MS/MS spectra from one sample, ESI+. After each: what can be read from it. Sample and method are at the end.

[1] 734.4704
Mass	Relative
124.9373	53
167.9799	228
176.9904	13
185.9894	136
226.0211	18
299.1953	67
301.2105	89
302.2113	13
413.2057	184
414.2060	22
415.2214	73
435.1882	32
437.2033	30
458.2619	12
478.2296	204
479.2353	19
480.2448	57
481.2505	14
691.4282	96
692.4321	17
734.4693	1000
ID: Not annotated. tR 21.7 min.

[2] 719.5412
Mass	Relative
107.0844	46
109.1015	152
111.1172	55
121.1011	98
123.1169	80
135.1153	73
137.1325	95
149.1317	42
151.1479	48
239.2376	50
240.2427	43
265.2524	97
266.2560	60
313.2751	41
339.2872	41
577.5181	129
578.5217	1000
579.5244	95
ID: Ion formula C39H77NO8P+; adduct and structure open. The selected precursor is its M+1 isotope peak. tR 15.6 min.

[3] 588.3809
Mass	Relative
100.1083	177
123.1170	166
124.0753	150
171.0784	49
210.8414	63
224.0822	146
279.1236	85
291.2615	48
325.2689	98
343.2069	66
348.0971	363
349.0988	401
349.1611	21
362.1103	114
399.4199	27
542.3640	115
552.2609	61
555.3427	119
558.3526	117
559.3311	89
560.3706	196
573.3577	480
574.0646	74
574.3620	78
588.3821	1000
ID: Low-mass fragments fit 124.0753 C7H10NO+, 123.1170 C9H15+. tR 24.6 min.

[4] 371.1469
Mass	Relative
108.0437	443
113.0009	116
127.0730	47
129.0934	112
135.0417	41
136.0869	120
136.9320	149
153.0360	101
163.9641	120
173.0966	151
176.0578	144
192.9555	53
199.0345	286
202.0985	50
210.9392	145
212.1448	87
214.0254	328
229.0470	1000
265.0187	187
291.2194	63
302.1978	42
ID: Tentative composition C19H24NaO6+. tR 15.3 min.

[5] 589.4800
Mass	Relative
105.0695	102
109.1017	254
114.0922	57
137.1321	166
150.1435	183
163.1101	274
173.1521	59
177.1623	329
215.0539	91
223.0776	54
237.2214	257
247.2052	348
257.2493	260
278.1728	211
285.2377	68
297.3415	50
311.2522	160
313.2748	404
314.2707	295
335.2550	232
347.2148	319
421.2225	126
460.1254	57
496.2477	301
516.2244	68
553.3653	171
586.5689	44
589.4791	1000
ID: Low-mass fragments fit 137.1321 C10H17+, 109.1017 C8H13+, 105.0695 C8H9+. tR 22.1 min.

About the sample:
Source given for the study: Environmental
Acquired on: Agilent 6545 LC/Q-TOF
Sample: treatment: MycophenolateMofetil; medium: GAM medium
Dataset: Drug metabolism by the human gut microbiome
